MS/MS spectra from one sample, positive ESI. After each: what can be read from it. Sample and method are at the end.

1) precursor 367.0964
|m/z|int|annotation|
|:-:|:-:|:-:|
|69.045|11|C3H5N2+|
|107.049|20|C7H7O+|
|114.037|17|C5H8NS+|
|128.053|13|C6H10NS+|
|144.081|12|C10H10N+|
|160.043|88|C6H10NO2S+|
|174.059|13|C7H12NO2S+|
|188.071|13|C11H10NO2+|
|189.070|100||
|191.083|13|C10H11N2O2+|
|229.097|19|C13H13N2O2+|
|230.081|24|C13H12NO3+|
|247.108|12|C13H15N2O3+|
|323.106|23|C15H19N2O4S+ (loss of CO2)|
Interpretation: Ion C16H19N2O6S+, likely [M+H]+ of C16H18N2O6S; structure open. Estimated probability 0.89. It comes off at 27 s.

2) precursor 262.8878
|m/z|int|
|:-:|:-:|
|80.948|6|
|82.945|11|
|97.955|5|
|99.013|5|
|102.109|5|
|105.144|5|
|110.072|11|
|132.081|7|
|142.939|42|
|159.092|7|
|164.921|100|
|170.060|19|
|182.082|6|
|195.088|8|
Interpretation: Reads as inorganic or metal-containing ion. Estimated probability 0.80. It comes off at 42 s.

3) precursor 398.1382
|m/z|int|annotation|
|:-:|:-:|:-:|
|107.049|13|C7H7O+|
|127.050|27|C5H7N2O2+|
|160.043|100|C6H10NO2S+|
|162.055|13|C9H8NO2+|
|194.082|24|C10H12NO3+|
|222.076|14|C11H12NO4+|
|247.075|11|C9H15N2O4S+|
|249.087|22|C12H13N2O4+|
|255.044|19|C10H11N2O4S+|
|301.119|12|C16H17N2O4+ (loss of CH7NO2S)|
|335.106|13|C16H19N2O4S+ (loss of CH5NO2)|
|349.085|96|C16H17N2O5S+ (loss of CH7NO)|
|350.088|22||
|381.112|25|C17H21N2O6S+ (loss of NH3)|
Interpretation: Composition C17H24N3O6S+; not identified further. Estimated probability 0.97. It comes off at 138 s.
Chance of each structure: COC(=O)C(NC(=O)C(N)c1ccc(O)cc1)C1NC(C(=O)O)C(C)(C)S1 as [M+H]+ (30%) | COC1(NC(=O)COc2ccccc2)C(=O)N2C(C(=O)O)C(C)(C)SC21 as [M+NH4]+ (9%) | not listed (61%)

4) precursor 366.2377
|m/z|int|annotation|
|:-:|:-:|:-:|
|86.060|100|C4H8NO+|
|93.070|32|C7H9+|
|98.060|50|C5H8NO+|
|112.076|64|C6H10NO+|
|128.071|19|C6H10NO2+|
|152.107|16|C9H14NO+|
|160.043|56||
|178.123|71|C11H16NO+|
|195.113|22|C10H15N2O2+|
|263.176|40|C15H23N2O2+|
|279.091|27||
|281.186|12|C15H25N2O3+ (loss of C4H7NO)|
|348.228|35|C19H30N3O3+ (loss of H2O)|
|366.239|60|C19H32N3O4+ (precursor)|
Interpretation: Tentative composition C19H32N3O4+. Estimated probability 0.76. It comes off at 140 s.

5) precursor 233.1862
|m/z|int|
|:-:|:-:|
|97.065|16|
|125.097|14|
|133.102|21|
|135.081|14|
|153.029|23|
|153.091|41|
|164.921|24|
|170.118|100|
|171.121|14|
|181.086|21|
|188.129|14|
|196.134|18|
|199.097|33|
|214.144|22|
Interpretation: Composition C11H25N2O3+; not identified further. This ion alone may not settle the call. Some main peaks are unassigned, so the spectrum may be mixed. It comes off at 150 s.

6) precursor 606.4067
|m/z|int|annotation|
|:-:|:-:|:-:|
|59.050|6|C3H7O+|
|60.045|6||
|87.044|15|C4H7O2+|
|89.060|100|C4H9O2+|
|120.081|19||
|133.086|55|C6H13O3+|
|177.087|8||
|232.767|6||
|269.220|7||
|318.078|7||
|343.061|7||
|370.881|7||
|487.198|7||
|598.836|6||
Interpretation: Ion C27H60NO13+, likely [M+NH4]+ of C27H56O13; structure open. Estimated probability 0.89. It comes off at 187 s.

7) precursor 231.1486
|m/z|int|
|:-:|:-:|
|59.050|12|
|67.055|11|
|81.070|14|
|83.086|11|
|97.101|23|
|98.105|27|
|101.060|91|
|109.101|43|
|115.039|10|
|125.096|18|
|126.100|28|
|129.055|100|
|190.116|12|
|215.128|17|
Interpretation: Low-mass fragments fit 125.096 C8H13O+, 109.101 C8H13+, 97.101 C7H13+, 83.086 C6H11+, 81.070 C6H9+, 67.055 C5H7+, 59.050 C3H7O+. No formula scored well. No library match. It comes off at 200 s.

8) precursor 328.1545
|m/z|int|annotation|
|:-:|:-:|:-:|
|60.045|100|C2H6NO+|
|122.060|17|C7H8NO+|
|136.076|14|C8H10NO+|
|169.110|45||
|195.081|46|C14H11O+|
|207.081|21|C15H11O+|
|211.076|36|C14H11O2+|
|227.118|18||
|240.089|16||
|255.113|53||
|267.102|19|C17H15O3+ (loss of C2H7NO)|
|281.118|18|C18H17O3+ (loss of CH5NO)|
|297.124|16||
|328.155|28|C19H22NO4+ (precursor)|
Interpretation: Ion C19H22NO4+, likely [M+H]+ of C19H21NO4; structure open. Estimated probability 0.86. It comes off at 230 s.
Chance of each structure for C19H21NO4 [M+H]+: 6-Monoacetylmorphine, CC(=O)OC1C=CC2C3Cc4ccc(O)c5c4C2(CCN3C)C1O5 (47%) | 3-Monoacetylmorphine, CC(=O)Oc1ccc2c3c1OC1C(O)C=CC4C(C2)N(C)CCC341 (13%) | CC(=O)C1(O)C=CC2C3Cc4ccc(O)c5c4C2(CCN3C)C1O5 (4%) | not listed (36%)

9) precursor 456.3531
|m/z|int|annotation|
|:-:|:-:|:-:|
|57.070|11|C4H9+|
|59.050|100|C3H7O+|
|76.040|14||
|87.044|9|C4H7O2+|
|89.060|29|C4H9O2+|
|103.039|4|C4H7O3+|
|103.076|10|C5H11O2+|
|115.112|9|C7H15O+|
|133.086|14|C6H13O3+|
|147.102|4|C7H15O3+|
|159.138|4|C9H19O2+|
|173.154|15|C10H21O2+|
|191.128|5|C9H19O4+|
|416.316|7||
Interpretation: Ion C22H50NO8+, likely [M+NH4]+ of C22H46O8; structure open. Class: Organooxygen compounds. Estimated probability 0.88. It comes off at 263 s.

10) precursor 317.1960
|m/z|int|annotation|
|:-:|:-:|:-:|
|69.070|50|C5H9+|
|81.070|28|C6H9+|
|83.086|17|C6H11+|
|95.086|18|C7H11+|
|97.101|23|C7H13+|
|113.060|17|C6H9O2+|
|125.097|22|C8H13O+|
|129.091|100|C7H13O2+|
|179.070|50||
|189.113|26|C9H17O4+|
|219.102|17|C13H15O3+ (loss of C3H14O3)|
|243.150|17||
|257.175|20|C14H25O4+ (loss of C2H4O2)|
|299.185|23|C16H27O5+ (loss of H2O)|
Interpretation: Ion C16H29O6+, likely [M+H]+ of C16H28O6; structure open. Estimated probability 0.90. It comes off at 273 s.

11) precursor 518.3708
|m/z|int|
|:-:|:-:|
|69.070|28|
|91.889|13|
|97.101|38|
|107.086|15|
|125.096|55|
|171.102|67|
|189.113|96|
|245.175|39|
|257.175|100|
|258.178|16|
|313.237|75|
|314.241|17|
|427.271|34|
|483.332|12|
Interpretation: Low-mass fragments fit 171.102 C9H15O3+, 125.096 C8H13O+, 107.086 C8H11+, 97.101 C7H13+, 69.070 C5H9+. Candidate ion formulas, none certain: C27H52NO8+ (80% of fragment height). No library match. It comes off at 373 s.

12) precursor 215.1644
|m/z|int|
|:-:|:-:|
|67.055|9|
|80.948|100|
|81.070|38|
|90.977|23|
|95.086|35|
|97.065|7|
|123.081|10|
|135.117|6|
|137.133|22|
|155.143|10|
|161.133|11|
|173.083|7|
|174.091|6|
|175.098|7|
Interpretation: Ion C12H23O3+, likely [M+H]+ of C12H22O3; structure open. Some main peaks are unassigned, so the spectrum may be mixed. It comes off at 423 s.

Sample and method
Species: Homo sapiens
MS platform: Q Exactive
Study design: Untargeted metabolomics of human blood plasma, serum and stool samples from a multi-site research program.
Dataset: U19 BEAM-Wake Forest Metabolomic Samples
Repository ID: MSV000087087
